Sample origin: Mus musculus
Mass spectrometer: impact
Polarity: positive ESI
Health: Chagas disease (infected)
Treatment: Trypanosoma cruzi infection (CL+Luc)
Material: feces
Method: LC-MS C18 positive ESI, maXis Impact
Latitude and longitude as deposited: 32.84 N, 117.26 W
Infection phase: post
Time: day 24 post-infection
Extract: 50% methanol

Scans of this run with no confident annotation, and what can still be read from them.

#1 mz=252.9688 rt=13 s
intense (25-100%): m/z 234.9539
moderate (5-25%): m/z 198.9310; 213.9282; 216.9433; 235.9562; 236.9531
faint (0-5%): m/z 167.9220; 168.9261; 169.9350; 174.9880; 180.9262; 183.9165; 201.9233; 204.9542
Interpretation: Reads as inorganic or metal-containing ion. Estimated probability 0.80.

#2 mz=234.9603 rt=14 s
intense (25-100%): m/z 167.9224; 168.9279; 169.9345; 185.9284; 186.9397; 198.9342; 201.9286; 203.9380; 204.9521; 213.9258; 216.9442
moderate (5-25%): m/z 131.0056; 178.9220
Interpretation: Reads as inorganic or metal-containing ion. Estimated probability 0.80.

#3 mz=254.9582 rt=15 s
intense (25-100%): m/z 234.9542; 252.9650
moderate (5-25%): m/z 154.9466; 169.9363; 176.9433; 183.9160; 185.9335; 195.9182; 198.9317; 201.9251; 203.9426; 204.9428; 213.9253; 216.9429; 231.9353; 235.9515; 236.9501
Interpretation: Reads as inorganic or metal-containing ion. Estimated probability 0.80.

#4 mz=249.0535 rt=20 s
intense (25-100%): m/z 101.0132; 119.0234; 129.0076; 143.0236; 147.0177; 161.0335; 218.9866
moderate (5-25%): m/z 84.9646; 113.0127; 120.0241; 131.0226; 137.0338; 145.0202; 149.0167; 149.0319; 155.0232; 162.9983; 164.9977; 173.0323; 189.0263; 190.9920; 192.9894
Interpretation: Reads as calcium adduct ion (CaC11H14N2Cl+). Estimated probability 0.58.

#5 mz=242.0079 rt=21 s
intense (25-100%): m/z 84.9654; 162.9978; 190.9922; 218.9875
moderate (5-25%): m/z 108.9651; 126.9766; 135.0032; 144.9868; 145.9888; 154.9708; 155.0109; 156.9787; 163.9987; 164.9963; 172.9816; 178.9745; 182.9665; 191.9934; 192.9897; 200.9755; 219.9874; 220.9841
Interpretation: Reads as inorganic or metal-containing ion. Estimated probability 0.80.

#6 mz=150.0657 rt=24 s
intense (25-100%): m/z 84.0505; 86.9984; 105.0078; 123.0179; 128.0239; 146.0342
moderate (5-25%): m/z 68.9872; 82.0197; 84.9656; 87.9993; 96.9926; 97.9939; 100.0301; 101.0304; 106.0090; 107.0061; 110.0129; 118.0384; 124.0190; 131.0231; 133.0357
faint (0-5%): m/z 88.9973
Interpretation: Losses from the precursor: CH4O to 118.0384, C2H7N to 105.0078. Formula: undetermined. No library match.

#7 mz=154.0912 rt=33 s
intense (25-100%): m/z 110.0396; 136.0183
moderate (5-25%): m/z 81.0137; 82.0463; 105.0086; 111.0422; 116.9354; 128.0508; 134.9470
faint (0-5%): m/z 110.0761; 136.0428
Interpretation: Reads as calcium adduct ion (CaC7H16N+). Estimated probability 0.71.

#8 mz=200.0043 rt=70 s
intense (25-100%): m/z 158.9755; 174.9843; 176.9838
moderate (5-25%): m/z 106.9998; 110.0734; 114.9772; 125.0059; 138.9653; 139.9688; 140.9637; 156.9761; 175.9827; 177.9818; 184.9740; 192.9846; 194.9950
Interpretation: Reads as inorganic or metal-containing ion. Estimated probability 0.80.

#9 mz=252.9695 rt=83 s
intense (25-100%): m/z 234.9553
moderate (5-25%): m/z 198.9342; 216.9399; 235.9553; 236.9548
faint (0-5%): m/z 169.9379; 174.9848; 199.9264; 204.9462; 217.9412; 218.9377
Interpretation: Reads as inorganic or metal-containing ion. Estimated probability 0.80.

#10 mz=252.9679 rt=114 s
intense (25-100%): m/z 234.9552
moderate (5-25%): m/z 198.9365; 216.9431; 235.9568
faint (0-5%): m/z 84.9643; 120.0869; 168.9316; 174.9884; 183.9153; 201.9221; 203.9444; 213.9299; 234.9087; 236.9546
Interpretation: Reads as inorganic or metal-containing ion. Estimated probability 0.80.

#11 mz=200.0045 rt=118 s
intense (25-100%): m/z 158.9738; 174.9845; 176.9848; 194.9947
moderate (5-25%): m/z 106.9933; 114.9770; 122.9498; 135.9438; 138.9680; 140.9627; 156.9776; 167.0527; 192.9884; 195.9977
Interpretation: Reads as inorganic or metal-containing ion. Estimated probability 0.80.

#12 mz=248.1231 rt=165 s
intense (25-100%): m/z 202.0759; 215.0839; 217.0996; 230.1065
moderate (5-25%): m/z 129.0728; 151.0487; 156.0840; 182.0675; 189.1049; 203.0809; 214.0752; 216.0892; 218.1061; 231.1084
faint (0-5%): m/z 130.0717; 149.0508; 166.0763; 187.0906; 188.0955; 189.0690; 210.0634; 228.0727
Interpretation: Reads as metal adduct ion. Estimated probability 0.51.

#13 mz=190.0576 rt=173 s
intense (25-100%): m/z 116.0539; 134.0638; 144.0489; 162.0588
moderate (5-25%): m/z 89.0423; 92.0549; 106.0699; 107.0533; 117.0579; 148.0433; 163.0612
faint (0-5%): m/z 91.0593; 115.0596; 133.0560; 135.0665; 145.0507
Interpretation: Reads as aluminium adduct ion (AlC10H11O2+). Estimated probability 0.58.

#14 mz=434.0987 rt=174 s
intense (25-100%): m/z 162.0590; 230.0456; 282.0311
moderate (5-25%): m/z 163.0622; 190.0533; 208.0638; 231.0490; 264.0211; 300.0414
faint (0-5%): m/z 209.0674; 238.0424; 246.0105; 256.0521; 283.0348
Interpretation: Candidate ion formulas, none certain: C15H21N3O10P+ 0.36. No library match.

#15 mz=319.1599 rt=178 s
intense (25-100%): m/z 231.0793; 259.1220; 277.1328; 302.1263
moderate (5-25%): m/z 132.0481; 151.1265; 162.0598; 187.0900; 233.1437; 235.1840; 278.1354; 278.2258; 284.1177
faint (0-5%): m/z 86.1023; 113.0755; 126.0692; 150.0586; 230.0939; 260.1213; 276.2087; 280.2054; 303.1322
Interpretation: Reads as metal adduct ion. Estimated probability 0.55.

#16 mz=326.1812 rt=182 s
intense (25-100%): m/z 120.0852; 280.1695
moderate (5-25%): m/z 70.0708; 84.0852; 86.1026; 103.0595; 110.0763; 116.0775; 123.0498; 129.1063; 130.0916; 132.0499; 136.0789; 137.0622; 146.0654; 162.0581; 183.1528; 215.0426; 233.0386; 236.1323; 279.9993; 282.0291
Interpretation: Candidate ion formulas, none certain: C17H28NO3S+ 0.10. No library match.

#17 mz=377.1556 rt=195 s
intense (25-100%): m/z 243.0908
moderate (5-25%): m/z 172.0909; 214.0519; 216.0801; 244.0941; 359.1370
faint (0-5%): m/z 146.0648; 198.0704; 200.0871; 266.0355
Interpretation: Candidate ion formulas, none certain: C19H25N2O4S+ 0.23. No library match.

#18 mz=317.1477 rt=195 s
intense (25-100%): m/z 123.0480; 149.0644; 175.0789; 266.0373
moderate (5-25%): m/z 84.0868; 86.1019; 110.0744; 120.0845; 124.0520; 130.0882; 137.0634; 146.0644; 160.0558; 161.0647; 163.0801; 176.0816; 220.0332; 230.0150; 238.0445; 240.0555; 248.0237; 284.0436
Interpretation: Tentative composition C15H22N2NaO4+. This ion alone may not settle the call. Some main peaks are unassigned, so the spectrum may be mixed.

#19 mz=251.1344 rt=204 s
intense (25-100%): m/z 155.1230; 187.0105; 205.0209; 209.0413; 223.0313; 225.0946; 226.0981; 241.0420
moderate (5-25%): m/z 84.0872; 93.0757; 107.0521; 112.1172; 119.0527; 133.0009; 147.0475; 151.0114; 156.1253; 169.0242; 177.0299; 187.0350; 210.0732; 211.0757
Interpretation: Formula: undetermined. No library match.

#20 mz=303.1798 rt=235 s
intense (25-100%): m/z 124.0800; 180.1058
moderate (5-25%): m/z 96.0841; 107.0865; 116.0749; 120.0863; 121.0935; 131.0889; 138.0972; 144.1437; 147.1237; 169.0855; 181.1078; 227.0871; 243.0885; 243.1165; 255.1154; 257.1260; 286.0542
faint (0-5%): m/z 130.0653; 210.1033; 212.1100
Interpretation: Formula: undetermined. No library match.

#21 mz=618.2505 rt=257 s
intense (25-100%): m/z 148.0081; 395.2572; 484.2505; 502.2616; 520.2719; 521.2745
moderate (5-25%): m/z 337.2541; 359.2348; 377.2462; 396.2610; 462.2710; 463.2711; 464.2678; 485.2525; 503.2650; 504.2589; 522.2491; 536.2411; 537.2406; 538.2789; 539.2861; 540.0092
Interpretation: Tentative composition C26H46NNaO10PS+.

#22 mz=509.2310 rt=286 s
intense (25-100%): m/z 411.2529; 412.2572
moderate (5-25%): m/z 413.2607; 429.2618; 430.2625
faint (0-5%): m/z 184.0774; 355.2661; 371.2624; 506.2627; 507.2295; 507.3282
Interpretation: Losses from the precursor: HPO3 to 429.2618, H3PO4 to 411.2529. Formula: undetermined. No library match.
